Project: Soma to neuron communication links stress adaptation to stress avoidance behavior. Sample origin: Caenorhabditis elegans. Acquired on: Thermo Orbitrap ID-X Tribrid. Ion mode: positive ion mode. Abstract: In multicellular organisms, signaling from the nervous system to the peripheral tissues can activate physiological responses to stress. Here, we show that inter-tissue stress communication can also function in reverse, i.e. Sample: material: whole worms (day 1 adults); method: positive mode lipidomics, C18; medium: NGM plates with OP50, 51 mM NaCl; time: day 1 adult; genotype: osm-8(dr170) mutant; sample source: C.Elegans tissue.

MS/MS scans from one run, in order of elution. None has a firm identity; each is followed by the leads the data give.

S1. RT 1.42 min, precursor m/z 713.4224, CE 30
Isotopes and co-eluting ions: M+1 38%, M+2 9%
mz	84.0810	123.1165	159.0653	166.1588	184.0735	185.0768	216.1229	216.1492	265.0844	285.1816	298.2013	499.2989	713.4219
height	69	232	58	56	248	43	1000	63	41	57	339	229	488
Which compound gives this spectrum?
Low-mass fragments fit 166.1588 C11H20N+, 159.0653 C7H11O4+, 123.1165 C9H15+, 84.0810 C5H10N+.

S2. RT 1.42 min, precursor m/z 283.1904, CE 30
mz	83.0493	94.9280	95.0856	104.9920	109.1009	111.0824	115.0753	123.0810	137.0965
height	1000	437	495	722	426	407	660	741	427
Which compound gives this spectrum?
Ion formula probably C16H27O4+. Estimated probability 0.65. The spectrum may be mixed.
Annotated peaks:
m/z 83.0493 C5H7O+
m/z 95.0856 C7H11+ (loss of C9H16O4)
m/z 109.1009 C8H13+ (loss of C8H14O4)
m/z 115.0753 C6H11O2+ (loss of C10H16O2)
m/z 123.0810 C8H11O+ (loss of C8H16O3)
m/z 137.0965 C9H13O+ (loss of C7H14O3)
Candidates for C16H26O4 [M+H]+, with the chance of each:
C=CC(C)C(=O)CC1OC2COC(C)(C)OC2C1(C)C: 0.08
CC(=O)OCCC12OC(C)(C)OC1CC1CC2C1(C)C: 0.04
none of these: 0.88

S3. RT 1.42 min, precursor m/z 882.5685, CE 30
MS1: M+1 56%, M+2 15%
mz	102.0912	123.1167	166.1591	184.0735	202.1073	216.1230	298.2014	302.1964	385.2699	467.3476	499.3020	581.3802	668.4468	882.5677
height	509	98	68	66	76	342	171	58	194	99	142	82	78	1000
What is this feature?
Low-mass fragments fit 166.1591 C11H20N+, 123.1167 C9H15+, 102.0912 C5H12NO+.
